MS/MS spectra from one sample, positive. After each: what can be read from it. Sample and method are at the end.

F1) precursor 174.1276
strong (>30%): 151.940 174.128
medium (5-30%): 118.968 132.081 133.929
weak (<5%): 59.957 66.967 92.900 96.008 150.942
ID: Best ion formula, uncertain: C12H16N+. RT = 459 s

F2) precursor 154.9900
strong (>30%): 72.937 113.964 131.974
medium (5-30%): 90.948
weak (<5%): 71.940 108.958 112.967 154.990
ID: Likely inorganic or metal-containing ion. Estimated probability 0.80. RT = 461 s

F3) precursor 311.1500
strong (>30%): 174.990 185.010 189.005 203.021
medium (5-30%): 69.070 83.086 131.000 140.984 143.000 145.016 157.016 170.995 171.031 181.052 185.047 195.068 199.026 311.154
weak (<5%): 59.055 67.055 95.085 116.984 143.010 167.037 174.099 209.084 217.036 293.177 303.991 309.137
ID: Fragments with one fitting formula: 83.086 C6H11+, 69.070 C5H9+. No confident formula. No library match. RT = 461 s

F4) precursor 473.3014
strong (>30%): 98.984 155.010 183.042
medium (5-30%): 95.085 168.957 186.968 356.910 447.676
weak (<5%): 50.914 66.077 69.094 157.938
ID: Fragments with one fitting formula: 95.085 C7H11+. Formula candidates: C25H46O6P+ 0.50. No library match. RT = 462 s

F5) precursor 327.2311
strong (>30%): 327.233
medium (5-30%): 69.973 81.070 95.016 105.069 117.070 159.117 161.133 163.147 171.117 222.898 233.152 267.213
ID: Best ion formula, uncertain: C22H31O2+. Estimated probability 0.89. RT = 462 s.
Possible structures for C22H30O2 [M+H]+ (probability): C#CC1(OC(C)=O)CCC2C3CCC4=CCCCC4C3CCC21C, p=0.10; CC=CC=C(C)C=CC=C(C)C=CC1=C(C)C(=O)C(O)CC1(C)C, p=0.05; CC(=O)OC1CCC2(C)C(=CCC3C2CCC24CC=C2CCC34)C1, p=0.04; not listed, p=0.81
Peak assignments: 81.070 C6H9+; 105.069 C8H9+; 117.070 C9H9+; 159.117 C12H15+; 161.133 C12H17+; 163.147 C12H19+; 171.117 C13H15+; 327.233 precursor

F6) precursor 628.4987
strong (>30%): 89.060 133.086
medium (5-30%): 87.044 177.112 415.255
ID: Tentatively CCCCCCCCCCCCCCOCCOCCOCCOCCOCCOCCOCCOCCOCCO or a related isomer (C32H66O10, [M+NH4]+). Likely class: Organooxygen compounds. Estimated probability 0.66. RT = 463 s.
Possible structures for C32H66O10 [M+NH4]+ (probability): CCCCCCCCCCCCCCOCCOCCOCCOCCOCCOCCOCCOCCOCCO, p=0.66; not listed, p=0.34
Peak assignments: 87.044 C4H7O2+; 89.060 C4H9O2+; 133.086 C6H13O3+; 177.112 C8H17O4+; 415.255 C18H39O10+

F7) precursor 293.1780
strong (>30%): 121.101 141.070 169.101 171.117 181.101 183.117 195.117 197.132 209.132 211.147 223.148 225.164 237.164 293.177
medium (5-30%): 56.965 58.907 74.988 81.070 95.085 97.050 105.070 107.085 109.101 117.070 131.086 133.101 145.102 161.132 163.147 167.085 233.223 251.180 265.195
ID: Likely inorganic or metal-containing ion. This scan alone may not settle the call. Estimated probability 0.78. RT = 463 s

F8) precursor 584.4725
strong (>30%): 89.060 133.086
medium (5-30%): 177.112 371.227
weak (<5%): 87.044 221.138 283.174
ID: Tentatively CCCCCCCCCCCCCCOCCOCCOCCOCCOCCOCCOCCOCCO or a related isomer (C30H62O9, [M+NH4]+). Likely class: Organooxygen compounds. Estimated probability 0.60. RT = 464 s.
Possible structures for C30H62O9 [M+NH4]+ (probability): CCCCCCCCCCCCCCOCCOCCOCCOCCOCCOCCOCCOCCO, p=0.60; not listed, p=0.40
Peak assignments: 87.044 C4H7O2+; 89.060 C4H9O2+; 133.086 C6H13O3+; 177.112 C8H17O4+; 371.227 C16H35O9+

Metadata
Species: Mus musculus
MS platform: Q Exactive
Preparation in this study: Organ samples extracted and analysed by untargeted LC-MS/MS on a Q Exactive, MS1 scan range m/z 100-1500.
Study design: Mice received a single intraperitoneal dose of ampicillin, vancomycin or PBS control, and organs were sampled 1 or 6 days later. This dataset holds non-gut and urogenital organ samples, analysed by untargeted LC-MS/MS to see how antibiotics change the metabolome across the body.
Material: lung
Sex: female
Title: ABX 3D Mouse Plates 22-28
